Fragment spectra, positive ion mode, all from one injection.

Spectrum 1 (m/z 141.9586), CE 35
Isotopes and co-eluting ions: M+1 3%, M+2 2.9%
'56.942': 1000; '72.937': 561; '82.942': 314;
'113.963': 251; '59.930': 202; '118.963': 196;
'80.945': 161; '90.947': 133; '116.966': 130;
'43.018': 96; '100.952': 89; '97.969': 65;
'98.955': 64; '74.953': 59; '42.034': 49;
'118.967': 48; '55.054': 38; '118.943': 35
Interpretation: Reads as inorganic or metal-containing ion. (p = 0.80). Elutes at 13 s.

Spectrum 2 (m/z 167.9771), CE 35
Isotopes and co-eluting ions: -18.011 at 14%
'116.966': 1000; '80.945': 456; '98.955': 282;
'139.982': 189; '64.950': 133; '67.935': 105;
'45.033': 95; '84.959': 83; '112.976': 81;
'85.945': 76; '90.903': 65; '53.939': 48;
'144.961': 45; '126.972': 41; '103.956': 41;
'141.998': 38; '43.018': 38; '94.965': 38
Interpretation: Reads as inorganic or metal-containing ion. (p = 0.80). Elutes at 30 s.

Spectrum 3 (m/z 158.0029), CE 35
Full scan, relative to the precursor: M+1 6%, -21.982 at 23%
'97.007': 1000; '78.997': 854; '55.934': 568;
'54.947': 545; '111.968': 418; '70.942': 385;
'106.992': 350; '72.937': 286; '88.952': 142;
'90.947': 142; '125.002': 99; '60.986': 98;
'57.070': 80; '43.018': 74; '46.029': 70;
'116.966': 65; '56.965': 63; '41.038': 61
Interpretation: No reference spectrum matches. Formula: undetermined. Fragments with one fitting formula: 43.018 C2H3O+. Elutes at 31 s.

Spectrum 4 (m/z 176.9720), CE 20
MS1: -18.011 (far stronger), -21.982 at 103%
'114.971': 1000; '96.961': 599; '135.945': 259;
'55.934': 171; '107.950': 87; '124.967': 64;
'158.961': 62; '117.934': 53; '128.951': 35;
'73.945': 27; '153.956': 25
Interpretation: Reads as inorganic or metal-containing ion. (p = 0.80). Elutes at 32 s.

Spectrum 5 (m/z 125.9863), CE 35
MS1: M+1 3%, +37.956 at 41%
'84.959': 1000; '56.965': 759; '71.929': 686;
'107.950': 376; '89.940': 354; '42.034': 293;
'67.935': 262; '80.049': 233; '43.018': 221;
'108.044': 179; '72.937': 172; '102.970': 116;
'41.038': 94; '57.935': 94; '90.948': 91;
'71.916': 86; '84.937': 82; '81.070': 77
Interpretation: Reads as inorganic or metal-containing ion. (p = 0.80). Elutes at 40 s.

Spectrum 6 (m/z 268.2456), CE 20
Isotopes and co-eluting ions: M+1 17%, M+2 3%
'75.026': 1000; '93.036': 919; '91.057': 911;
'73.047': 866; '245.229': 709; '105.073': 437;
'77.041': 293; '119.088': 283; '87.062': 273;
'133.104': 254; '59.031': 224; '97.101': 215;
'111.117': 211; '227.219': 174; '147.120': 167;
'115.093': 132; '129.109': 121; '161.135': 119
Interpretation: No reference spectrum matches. Formula: undetermined. Elutes at 40 s.

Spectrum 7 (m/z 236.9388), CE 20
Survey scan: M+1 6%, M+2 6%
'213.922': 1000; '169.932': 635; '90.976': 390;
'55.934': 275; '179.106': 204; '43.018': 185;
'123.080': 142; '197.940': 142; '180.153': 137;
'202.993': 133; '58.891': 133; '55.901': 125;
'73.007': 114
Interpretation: Reads as inorganic or metal-containing ion. (p = 0.80). Elutes at 41 s.

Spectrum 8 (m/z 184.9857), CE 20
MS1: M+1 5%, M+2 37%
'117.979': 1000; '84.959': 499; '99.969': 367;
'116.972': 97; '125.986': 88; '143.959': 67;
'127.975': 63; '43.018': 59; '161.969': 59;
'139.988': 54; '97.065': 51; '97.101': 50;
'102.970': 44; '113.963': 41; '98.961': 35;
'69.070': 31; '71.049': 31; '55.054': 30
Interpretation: Reads as inorganic or metal-containing ion. (p = 0.80). Elutes at 43 s.

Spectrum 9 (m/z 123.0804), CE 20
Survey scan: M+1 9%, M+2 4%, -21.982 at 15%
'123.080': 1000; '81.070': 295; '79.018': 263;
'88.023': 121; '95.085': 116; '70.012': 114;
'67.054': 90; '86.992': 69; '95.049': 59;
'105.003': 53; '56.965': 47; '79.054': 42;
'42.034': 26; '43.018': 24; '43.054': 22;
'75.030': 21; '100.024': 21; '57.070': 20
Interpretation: Likely formula C8H10O ([M+H]+, ion C8H11O+). (p = 0.82). Elutes at 44 s.
Assigned peaks: 43.018 C2H3O+ loss of C6H8; 43.054 C3H7+ loss of C5H4O; 57.070 C4H9+ loss of C4H2O; 67.054 C5H7+ loss of C3H4O; 79.018 C5H3O+ loss of C3H8; 79.054 C6H7+ loss of C2H4O; 81.070 C6H9+ loss of C2H2O; 95.049 C6H7O+ loss of C2H4; 95.085 C7H11+ loss of CO; 123.080 precursor

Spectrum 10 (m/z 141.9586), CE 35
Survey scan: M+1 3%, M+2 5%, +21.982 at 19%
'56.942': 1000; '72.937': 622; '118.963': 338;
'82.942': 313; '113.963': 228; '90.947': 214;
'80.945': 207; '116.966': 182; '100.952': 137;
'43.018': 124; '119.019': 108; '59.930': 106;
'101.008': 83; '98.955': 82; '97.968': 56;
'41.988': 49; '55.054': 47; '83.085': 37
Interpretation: Reads as inorganic or metal-containing ion. (p = 0.80). Elutes at 52 s.

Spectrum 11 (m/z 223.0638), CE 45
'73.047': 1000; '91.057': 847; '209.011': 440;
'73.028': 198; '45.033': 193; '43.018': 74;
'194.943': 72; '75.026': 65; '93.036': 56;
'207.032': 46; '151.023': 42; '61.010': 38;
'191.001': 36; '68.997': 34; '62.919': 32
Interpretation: Reads as metal adduct ion. (p = 0.91). Elutes at 54 s.

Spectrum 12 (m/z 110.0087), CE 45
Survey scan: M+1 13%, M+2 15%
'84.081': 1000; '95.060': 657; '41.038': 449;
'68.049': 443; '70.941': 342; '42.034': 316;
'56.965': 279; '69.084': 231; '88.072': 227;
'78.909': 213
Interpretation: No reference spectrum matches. Formula: undetermined. Elutes at 55 s.

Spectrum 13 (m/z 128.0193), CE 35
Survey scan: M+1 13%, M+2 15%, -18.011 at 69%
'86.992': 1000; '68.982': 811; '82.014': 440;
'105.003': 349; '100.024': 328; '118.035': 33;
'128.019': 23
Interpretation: Reads as magnesium adduct ion (MgC3H6NO3+). (p = 0.82). Elutes at 57 s.

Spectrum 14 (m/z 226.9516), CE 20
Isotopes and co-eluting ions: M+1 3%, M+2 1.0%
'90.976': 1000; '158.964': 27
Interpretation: Reads as salt cluster ion (C3H3O6Na4+). (p = 0.97). Elutes at 62 s.

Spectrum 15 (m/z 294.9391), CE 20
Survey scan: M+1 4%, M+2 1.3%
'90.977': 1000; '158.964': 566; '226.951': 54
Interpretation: Reads as inorganic or metal-containing ion. (p = 0.80). Elutes at 66 s.

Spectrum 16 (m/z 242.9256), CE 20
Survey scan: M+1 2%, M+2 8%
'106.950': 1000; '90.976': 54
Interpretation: Reads as salt cluster ion (C3H3O6Na3K+). (p = 0.97). Elutes at 66 s.

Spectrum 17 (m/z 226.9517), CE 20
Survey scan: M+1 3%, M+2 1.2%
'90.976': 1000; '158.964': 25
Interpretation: Reads as salt cluster ion (C3H3O6Na4+). (p = 0.97). Elutes at 67 s.

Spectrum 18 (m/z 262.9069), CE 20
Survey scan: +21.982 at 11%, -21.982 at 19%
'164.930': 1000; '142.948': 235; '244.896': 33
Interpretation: Reads as inorganic or metal-containing ion. (p = 0.80). Elutes at 75 s.

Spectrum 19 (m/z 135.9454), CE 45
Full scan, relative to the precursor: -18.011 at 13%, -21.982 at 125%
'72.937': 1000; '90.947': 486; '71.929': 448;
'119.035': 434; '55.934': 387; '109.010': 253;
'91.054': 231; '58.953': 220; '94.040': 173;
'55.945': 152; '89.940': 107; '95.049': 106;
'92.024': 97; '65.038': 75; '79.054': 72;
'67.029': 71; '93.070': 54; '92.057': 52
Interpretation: Reads as inorganic or metal-containing ion. (p = 0.80). Elutes at 87 s.

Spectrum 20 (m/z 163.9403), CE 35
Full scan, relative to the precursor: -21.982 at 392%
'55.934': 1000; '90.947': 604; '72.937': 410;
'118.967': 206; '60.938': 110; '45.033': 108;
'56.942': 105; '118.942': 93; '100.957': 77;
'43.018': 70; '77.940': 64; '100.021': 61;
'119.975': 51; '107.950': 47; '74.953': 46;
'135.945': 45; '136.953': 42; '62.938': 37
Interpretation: Reads as inorganic or metal-containing ion. (p = 0.80). Elutes at 90 s.

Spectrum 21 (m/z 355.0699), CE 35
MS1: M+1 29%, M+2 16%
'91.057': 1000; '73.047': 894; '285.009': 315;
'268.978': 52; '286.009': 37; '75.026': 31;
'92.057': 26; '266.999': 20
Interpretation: Reads as siloxane background ion. (p = 0.95). Elutes at 97 s.

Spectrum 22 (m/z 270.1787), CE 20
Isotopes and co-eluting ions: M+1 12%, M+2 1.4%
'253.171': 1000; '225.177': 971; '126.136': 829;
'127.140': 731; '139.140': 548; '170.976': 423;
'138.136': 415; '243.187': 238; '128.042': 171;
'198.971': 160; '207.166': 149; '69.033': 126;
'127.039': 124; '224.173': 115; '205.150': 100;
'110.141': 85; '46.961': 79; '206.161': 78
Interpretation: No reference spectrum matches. Formula: undetermined. Losses from the precursor: CH2O2 to 224.173, C5H8O4 to 138.136. Fragments with one fitting formula: 69.033 C4H5O+. Elutes at 101 s.

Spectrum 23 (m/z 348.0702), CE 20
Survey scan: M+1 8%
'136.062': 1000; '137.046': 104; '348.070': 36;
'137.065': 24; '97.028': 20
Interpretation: [M+H]+ of C10H14N5O7P, probably adenosine 5'-monophosphate, Nc1ncnc2c1ncn2C1OC(COP(=O)(O)O)C(O)C1O. (p = 0.81). Elutes at 109 s.
Assigned peaks: 136.062 C5H6N5+ protonated adenine; 137.046 C5H5N4O+; 348.070 precursor
Structure candidates for C10H14N5O7P [M+H]+, most likely first: adenosine 5'-monophosphate, Nc1ncnc2c1ncn2C1OC(COP(=O)(O)O)C(O)C1O, p=0.81; 3'-AMP, Nc1ncnc2c1ncn2C1OC(CO)C(OP(=O)(O)O)C1O, p=0.03; none of these, p=0.16

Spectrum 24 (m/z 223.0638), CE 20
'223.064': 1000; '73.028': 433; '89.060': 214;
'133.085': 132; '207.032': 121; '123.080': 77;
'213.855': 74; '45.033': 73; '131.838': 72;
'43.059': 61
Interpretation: Reads as metal adduct ion. A better scan would help confirm this. (p = 0.90). Elutes at 112 s.

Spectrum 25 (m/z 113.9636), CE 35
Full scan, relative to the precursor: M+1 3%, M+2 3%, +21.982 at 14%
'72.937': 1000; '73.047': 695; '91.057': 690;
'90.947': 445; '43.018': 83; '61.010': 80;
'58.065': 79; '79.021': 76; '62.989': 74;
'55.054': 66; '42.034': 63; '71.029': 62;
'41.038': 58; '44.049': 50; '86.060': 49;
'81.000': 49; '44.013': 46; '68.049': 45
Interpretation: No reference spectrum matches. Formula: undetermined. Elutes at 125 s.

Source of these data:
Sample origin: Homo sapiens
MS platform: Thermo Orbitrap Fusion Lumos Tribrid
This injection: material: CAR-T cells; treatment: rapamycin (mTOR inhibitor); health: leukemia, short-term responder to CD19 CAR T therapy; method: reversed-phase positive mode; outcome: Short term responders
Dataset: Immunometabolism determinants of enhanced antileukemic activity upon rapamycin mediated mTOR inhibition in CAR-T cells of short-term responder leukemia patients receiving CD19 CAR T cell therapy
